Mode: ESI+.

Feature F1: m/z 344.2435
strong (>30%): 163.076 [C10H11O2+]
medium (5-30%): 105.032 107.086 [C8H11+] 121.101 [C9H13+] 123.076 123.114 133.105 135.117 [C10H15+] 136.081 141.096 155.105 164.076 167.106 [C10H15O2+] 215.147 223.128 240.161 251.200 [C16H27O2+ loss of C2H7NO3] 291.195 [C18H27O3+ loss of 2 H2O + NH3] 293.210 307.188 309.206 [C18H29O4+ loss of H2O + NH3] 310.247 311.215 315.119 325.202 325.231 326.232 [C18H32NO4+ loss of H2O] 344.243 [C18H34NO5+ precursor]
-> Ion formula probably C18H34NO5+. It comes off at 4.2 min.
Possible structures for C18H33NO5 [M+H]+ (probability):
  O=C(CCCCO)CCCCC=CCCC1NC(CO)C(O)C1O (0.13)
  O=C(CCCO)CCCCCC=CCCC1NC(CO)C(O)C1O (0.05)
  other (0.82)

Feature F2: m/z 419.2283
strong (>30%): 125.097 [C8H13O+] 213.112 [C11H17O4+] 227.127 [C12H19O4+] 231.123 [C11H19O5+] 245.138 [C12H21O5+] 383.204 [C20H31O7+ loss of 2 H2O] 387.239 401.218 [C20H33O8+ loss of H2O]
medium (5-30%): 97.100 99.046 111.081 [C7H11O+] 135.079 139.075 [C8H11O2+] 143.110 153.093 157.084 171.101 [C9H15O3+] 175.100 189.112 [C9H17O4+] 217.143 [C11H21O4+] 228.132 246.141 369.230 384.212 402.221 405.249 417.155 417.223
-> Ion formula probably C20H35O9+. It comes off at 4.2 min.

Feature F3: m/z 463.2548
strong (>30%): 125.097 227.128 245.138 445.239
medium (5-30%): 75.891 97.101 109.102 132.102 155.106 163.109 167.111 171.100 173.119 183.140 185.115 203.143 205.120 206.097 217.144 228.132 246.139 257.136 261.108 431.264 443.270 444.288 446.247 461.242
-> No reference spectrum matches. No formula scored well. By mass alone: 109.102 C8H13+, 97.101 C7H13+. It comes off at 4.2 min.

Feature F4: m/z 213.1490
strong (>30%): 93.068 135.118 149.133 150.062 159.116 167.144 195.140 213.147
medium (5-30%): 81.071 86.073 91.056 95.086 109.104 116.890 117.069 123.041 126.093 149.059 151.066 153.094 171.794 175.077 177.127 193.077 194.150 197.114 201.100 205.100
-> The ion is C12H21O3+. It comes off at 4.3 min.

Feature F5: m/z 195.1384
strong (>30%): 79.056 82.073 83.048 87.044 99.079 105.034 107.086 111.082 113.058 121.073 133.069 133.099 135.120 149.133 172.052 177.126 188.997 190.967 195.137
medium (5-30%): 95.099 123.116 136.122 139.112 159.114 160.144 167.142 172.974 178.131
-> The ion is C12H19O2+. A better scan would help confirm this. Some main peaks are unassigned, so the spectrum may be mixed. It comes off at 4.3 min.

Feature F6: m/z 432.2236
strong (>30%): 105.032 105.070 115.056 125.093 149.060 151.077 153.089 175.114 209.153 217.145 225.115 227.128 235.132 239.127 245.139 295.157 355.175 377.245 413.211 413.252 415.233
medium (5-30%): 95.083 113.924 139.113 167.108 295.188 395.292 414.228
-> Ion formula probably C20H34NO9+. Another ion of the same compound would help confirm this. Some main peaks are unassigned, so the spectrum may be mixed. It comes off at 4.3 min.

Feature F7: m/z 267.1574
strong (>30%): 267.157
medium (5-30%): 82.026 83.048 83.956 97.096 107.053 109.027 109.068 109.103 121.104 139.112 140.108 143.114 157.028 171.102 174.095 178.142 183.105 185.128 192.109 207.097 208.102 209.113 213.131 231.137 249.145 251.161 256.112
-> Ion formula probably C13H24NaO4+. This spectrum alone may not be enough to confirm it. Some main peaks are unassigned, so the spectrum may be mixed. It comes off at 4.4 min.

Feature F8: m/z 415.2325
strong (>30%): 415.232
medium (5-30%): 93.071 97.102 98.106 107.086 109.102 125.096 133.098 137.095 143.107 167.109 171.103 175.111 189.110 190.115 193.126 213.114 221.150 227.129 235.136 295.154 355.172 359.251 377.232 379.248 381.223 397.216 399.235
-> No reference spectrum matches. No formula scored well. By mass alone: 143.107 C8H15O2+, 109.102 C8H13+, 107.086 C8H11+, 97.102 C7H13+. It comes off at 4.4 min.

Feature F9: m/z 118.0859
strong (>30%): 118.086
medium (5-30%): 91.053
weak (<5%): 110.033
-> The ion is C5H12NO2+. A better scan would help confirm this. It comes off at 4.4 min.

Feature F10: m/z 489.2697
strong (>30%): 227.127 [C12H19O4+] 245.138 [C12H21O5+] 471.259 [C24H39O9+ loss of H2O]
medium (5-30%): 121.099 133.105 135.118 [C10H15+] 143.105 157.125 163.112 [C11H15O+] 165.088 171.101 [C9H15O3+] 181.122 [C11H17O2+] 189.113 [C9H17O4+] 191.105 195.103 209.116 [C12H17O3+] 228.131 234.075 246.145 261.113 [C15H17O4+] 283.152 301.163 [C15H25O6+] 452.266 453.246 [C24H37O8+ loss of 2 H2O] 472.261 473.277 487.280 487.335
-> Ion formula probably C24H41O10+. It comes off at 4.5 min.

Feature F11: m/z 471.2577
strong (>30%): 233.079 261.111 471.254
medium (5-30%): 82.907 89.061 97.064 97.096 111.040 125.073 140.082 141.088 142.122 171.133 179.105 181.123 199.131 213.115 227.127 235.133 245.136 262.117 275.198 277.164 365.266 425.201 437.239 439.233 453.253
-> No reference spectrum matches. No formula scored well. By mass alone: 89.061 C4H9O2+. It comes off at 4.5 min.

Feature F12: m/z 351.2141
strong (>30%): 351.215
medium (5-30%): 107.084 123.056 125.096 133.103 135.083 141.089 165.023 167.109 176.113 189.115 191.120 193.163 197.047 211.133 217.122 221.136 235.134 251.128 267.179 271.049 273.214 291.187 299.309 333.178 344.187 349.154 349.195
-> Ion formula probably C18H32NaO5+. Another ion of the same compound would help confirm this. It comes off at 4.5 min.

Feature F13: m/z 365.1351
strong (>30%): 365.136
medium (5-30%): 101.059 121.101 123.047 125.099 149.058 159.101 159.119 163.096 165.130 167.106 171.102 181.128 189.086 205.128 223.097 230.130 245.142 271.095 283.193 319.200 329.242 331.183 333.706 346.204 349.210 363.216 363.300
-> Ion formula probably C20H22NaO5+. Another ion of the same compound would help confirm this. It comes off at 4.6 min.

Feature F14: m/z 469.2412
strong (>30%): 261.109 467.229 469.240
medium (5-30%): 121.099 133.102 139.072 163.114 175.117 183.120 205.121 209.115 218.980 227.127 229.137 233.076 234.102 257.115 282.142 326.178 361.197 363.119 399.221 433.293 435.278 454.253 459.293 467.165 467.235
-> Ion formula probably C22H38NaO9+. Another ion of the same compound would help confirm this. It comes off at 4.6 min.

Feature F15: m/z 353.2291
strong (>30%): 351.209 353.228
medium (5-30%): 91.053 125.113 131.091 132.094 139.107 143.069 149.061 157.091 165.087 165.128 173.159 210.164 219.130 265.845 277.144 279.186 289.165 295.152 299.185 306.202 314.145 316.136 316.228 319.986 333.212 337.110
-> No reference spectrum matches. No formula scored well. It comes off at 4.6 min.

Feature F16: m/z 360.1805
strong (>30%): 105.032 163.076 [C10H11O2+]
medium (5-30%): 95.084 109.103 112.082 113.071 121.104 123.043 [C7H7O2+] 123.081 [C8H11O+] 141.089 143.126 145.100 153.090 164.079 169.124 169.155 171.118 [C13H15+] 179.106 [C11H15O2+] 193.052 [C13H7NO+•] 223.117 263.204 268.125 271.085 291.194 307.184 326.289 327.220 344.206
-> Likely formula C20H25NO5 ([M+H]+, ion C20H26NO5+). It comes off at 4.6 min.
Possible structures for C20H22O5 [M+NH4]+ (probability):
  Di(propylene glycol) dibenzoate, CC(COCC(C)OC(=O)c1ccccc1)OC(=O)c1ccccc1 (0.19)
  2-(2-benzoyloxypropoxy)propyl benzoate, CC(COC(=O)c1ccccc1)OCC(C)OC(=O)c1ccccc1 (0.04)
  other (0.77)

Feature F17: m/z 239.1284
strong (>30%): 163.076 [C10H11O2+ loss of C3H8O2]
medium (5-30%): 91.053 105.035 106.038 117.090 164.080 239.126 [C13H19O4+ precursor]
weak (<5%): 93.970 118.097 147.041 177.162 195.174 204.062 221.109 231.098
-> Likely formula C13H18O4 ([M+H]+, ion C13H19O4+). A better scan would help confirm this. It comes off at 4.7 min.
Possible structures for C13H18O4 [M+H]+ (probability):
  1-(2-hydroxypropoxy)propan-2-yl benzoate, CC(O)COCC(C)OC(=O)c1ccccc1 (0.35)
  1-(1-hydroxypropan-2-yloxy)propan-2-yl benzoate, CC(CO)OCC(C)OC(=O)c1ccccc1 (0.09)
  other (0.56)

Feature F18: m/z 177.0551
strong (>30%): 149.023 [C8H5O3+ loss of C2H4]
medium (5-30%): 92.986 121.029 [C7H5O2+ loss of C3H4O] 130.132 150.024 177.055 [C10H9O3+ precursor]
weak (<5%): 92.017 103.941 139.882 141.091 148.930 159.102 166.093
-> The ion is C10H9O3+. A better scan would help confirm this. It comes off at 4.7 min.
Possible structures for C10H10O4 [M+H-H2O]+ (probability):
  Monoethyl phthalate, CCOC(=O)c1ccccc1C(=O)O (0.32)
  other (0.68)

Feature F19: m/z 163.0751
strong (>30%): 105.033 [C7H5O+ loss of C3H6O] 163.076 [C10H11O2+ precursor]
medium (5-30%): 103.052 103.074 106.035 119.034
-> Likely formula C10H10O2 ([M+H]+, ion C10H11O2+). A better scan would help confirm this. It comes off at 4.7 min.
Possible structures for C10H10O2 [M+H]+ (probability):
  Benzoylacetone, CC(=O)CC(=O)c1ccccc1 (0.48)
  Allyl benzoate, C=CCOC(=O)c1ccccc1 (0.09)
  other (0.43)

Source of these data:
Source: Homo sapiens
MS platform: maXis
Preparation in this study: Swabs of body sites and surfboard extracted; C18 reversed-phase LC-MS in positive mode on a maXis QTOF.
Material: skin swab: Eye
Method: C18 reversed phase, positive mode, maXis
Dataset: Surferbiome Ireland
Accession: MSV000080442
